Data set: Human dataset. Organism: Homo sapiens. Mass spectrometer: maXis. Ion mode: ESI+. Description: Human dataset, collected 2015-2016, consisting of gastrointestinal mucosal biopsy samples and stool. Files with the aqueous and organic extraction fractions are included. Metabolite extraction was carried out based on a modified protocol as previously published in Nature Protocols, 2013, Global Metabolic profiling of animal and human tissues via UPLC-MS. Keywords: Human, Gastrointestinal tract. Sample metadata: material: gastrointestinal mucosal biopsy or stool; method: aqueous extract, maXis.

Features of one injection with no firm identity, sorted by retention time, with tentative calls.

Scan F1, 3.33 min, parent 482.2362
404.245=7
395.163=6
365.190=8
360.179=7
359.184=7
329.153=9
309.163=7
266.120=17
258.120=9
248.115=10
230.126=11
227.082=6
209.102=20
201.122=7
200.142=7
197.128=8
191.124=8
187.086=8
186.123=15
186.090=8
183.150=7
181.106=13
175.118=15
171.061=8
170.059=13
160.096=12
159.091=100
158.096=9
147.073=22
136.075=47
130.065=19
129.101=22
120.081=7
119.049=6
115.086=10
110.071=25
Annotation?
Small ions: 115.086 C5H11N2O+. Formula: undetermined. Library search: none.

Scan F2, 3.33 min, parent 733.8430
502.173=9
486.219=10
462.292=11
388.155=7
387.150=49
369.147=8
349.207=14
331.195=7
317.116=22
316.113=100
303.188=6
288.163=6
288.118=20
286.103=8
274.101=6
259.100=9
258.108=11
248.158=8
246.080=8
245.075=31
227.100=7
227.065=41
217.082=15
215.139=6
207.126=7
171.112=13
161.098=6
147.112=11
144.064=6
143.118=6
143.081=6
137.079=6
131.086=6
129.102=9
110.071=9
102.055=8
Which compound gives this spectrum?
Small ions: 131.086 C10H11+, 102.055 C4H8NO2+. Formula: undetermined. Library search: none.

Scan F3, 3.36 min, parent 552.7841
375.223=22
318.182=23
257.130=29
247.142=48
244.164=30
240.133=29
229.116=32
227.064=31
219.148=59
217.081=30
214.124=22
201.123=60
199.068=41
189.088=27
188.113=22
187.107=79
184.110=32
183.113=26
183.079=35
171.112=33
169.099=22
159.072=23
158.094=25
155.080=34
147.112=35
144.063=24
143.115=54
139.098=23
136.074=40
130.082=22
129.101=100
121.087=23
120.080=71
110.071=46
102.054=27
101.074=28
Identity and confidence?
Small ions: 102.054 C4H8NO2+. Formula: undetermined. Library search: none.

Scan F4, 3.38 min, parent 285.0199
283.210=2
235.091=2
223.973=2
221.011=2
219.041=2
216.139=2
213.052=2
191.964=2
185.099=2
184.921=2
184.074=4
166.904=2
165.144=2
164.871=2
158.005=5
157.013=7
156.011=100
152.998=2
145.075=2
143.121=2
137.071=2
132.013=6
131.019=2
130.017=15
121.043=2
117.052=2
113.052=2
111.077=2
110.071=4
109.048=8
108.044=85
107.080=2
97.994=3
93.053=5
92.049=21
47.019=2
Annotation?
Likely Sulfachloropyridazine, Nc1ccc(S(=O)(=O)Nc2ccc(Cl)nn2)cc1 (C10H9ClN4O2S, [M+H]+). Likely class: Benzene and substituted derivatives. (p = 0.76).
Fragment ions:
92.049 C6H6N+ (C4H4ClN3O2S lost)
108.044 C6H6NO+ (C4H4ClN3OS lost)
130.017 C4H5ClN3+ (C6H5NO2S lost)
156.011 C6H6NO2S+ (C4H4ClN3 lost)
Possible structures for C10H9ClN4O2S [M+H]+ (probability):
Sulfachloropyridazine, Nc1ccc(S(=O)(=O)Nc2ccc(Cl)nn2)cc1 76%
Sulfaclozine, Nc1ccc(S(=O)(=O)Nc2cncc(Cl)n2)cc1 4%
not listed 20%

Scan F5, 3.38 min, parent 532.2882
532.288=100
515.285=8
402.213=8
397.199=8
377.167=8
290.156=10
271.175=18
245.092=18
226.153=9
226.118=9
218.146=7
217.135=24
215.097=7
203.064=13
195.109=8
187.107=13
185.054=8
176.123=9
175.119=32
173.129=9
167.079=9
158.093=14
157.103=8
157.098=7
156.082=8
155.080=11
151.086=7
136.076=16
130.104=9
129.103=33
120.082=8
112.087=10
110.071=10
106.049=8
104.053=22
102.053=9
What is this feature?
Small ions: 106.049 C3H8NO3+. Formula: undetermined. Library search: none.

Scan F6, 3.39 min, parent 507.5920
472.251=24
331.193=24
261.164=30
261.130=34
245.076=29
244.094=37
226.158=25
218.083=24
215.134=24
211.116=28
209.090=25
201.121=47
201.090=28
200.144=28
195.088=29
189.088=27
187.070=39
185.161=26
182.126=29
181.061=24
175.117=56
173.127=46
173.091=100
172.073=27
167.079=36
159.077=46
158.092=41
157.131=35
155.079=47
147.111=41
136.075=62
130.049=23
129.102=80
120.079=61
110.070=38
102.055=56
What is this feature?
Small ions: 147.111 C6H15N2O2+, 102.055 C4H8NO2+. Formula: undetermined. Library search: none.

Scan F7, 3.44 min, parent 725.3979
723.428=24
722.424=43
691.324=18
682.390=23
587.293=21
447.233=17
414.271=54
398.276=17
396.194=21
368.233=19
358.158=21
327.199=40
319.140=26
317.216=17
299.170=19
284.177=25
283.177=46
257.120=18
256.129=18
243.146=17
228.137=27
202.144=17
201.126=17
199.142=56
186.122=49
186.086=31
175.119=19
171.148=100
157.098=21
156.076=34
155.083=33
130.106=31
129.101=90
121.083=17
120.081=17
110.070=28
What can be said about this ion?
Neutral losses: HNCO to 682.390. Formula: undetermined. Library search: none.

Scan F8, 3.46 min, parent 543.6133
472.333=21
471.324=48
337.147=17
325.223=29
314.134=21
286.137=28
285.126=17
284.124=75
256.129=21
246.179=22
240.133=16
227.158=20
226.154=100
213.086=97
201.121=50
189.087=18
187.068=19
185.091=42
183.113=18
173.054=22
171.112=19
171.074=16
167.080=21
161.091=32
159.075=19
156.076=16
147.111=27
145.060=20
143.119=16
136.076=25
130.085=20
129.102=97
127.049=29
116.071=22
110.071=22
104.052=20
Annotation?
Small ions: 173.054 C6H9N2O4+, 143.119 C7H15N2O+, 116.071 C5H10NO2+. Formula: undetermined. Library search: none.

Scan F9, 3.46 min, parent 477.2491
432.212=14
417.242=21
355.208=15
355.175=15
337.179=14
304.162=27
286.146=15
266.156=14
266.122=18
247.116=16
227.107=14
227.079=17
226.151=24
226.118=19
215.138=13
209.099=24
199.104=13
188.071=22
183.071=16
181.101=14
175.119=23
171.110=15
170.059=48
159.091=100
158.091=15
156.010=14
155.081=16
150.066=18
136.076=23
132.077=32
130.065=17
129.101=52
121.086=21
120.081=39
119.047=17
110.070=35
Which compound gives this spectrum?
Small ions: 130.065 C9H8N+, 121.086 C5H13O3+. Possible markers: 130.065 (indole methylene). Formula: undetermined. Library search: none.

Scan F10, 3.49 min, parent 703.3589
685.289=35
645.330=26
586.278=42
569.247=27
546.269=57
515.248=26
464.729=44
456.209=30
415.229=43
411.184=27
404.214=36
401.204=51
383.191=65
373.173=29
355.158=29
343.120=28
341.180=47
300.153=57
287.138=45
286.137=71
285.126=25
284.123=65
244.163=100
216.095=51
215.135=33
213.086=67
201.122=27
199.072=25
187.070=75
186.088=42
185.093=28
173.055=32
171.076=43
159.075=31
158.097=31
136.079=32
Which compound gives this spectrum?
Ion C29H51N8O12+, likely [M+H]+ of C29H50N8O12; structure open. A better scan would help confirm this. (p = 0.87).
Fragment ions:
158.097 C11H12N+
159.075 C6H11N2O3+
171.076 C7H11N2O3+
173.055 C6H9N2O4+
185.093 C8H13N2O3+
186.088 C7H12N3O3+
586.278 C24H40N7O10+ (C5H11NO2 lost)

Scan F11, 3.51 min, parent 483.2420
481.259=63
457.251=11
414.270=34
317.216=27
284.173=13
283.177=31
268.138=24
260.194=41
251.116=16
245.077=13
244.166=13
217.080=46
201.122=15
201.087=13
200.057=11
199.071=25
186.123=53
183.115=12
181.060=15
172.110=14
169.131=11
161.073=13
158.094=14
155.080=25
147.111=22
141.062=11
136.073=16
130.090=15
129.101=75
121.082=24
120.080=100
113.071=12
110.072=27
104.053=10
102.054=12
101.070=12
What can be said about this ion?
Small ions: 147.111 C6H15N2O2+, 113.071 C5H9N2O+, 102.054 C4H8NO2+, 101.070 C4H9N2O+. Formula: undetermined. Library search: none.

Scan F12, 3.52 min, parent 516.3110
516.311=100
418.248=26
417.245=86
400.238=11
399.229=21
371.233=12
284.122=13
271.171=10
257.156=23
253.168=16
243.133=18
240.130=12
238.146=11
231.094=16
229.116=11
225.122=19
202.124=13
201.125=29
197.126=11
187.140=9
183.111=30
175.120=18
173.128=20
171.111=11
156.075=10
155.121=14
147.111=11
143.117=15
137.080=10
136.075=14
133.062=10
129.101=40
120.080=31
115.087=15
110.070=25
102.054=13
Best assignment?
Ion C22H42N7O7+, likely [M+H]+ of C22H41N7O7; structure open. A better scan would help confirm this. (p = 0.75).
Fragment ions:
102.054 C4H8NO2+
110.070 C5H8N3+
115.087 C5H11N2O+
136.075 C8H10NO+
137.080 C5H13O4+
143.117 C7H15N2O+
173.128 C8H17N2O2+
202.124 C13H16NO+
225.122 C11H17N2O3+
231.094 C4H15N4O7+
240.130 C6H18N5O5+
253.168 C17H21N2+
257.156 C6H21N6O5+
417.245 C17H33N6O6+ (C5H9NO lost)
516.311 C22H42N7O7+ precursor

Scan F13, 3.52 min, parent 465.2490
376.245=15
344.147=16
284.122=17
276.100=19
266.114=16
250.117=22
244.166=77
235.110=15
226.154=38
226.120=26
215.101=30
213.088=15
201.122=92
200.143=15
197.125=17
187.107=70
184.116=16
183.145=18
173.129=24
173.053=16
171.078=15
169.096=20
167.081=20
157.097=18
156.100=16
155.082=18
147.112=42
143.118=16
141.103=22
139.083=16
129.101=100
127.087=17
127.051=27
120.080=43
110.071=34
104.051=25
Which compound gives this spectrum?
Candidate ion formulas, none certain: C26H33N4O4+ 0.12. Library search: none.

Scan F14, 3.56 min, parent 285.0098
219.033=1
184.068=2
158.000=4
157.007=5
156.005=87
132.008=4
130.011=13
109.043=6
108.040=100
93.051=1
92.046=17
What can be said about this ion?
Candidate ion formulas, none certain: C9H9N4O3S2+ 0.43. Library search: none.

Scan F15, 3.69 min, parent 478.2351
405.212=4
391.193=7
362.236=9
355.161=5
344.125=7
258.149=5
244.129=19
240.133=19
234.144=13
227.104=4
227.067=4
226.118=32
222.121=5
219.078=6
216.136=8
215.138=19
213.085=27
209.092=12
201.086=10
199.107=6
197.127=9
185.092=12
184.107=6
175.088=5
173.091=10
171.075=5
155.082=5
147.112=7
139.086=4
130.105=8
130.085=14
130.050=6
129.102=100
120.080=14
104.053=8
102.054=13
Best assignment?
Small ions: 130.050 C5H8NO3+, 102.054 C4H8NO2+. Candidate ion formulas, none certain: C24H36N3O5S+ 0.12; C27H32N3O5+ 0.10; C20H36N3O10+ 0.09. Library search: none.

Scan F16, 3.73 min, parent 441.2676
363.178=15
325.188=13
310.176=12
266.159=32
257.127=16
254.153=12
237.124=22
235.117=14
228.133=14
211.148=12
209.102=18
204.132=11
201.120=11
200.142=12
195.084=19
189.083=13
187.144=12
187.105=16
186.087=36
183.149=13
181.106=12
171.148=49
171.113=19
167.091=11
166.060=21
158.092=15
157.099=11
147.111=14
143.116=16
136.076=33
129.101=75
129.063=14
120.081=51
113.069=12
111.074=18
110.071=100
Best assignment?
Small ions: 147.111 C6H15N2O2+. Formula: undetermined. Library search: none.
